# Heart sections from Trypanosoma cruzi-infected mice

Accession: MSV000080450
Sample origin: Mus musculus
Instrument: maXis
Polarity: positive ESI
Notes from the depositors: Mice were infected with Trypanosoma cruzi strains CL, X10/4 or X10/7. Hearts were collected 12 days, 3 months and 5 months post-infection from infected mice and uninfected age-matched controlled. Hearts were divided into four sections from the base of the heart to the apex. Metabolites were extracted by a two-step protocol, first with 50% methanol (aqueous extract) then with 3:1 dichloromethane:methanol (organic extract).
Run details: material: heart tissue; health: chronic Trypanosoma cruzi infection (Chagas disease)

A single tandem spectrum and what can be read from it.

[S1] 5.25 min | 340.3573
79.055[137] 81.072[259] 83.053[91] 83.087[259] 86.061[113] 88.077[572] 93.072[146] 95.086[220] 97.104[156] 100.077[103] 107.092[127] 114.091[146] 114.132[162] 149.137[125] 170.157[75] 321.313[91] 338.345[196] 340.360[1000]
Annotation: Ion formula probably C22H46NO+.
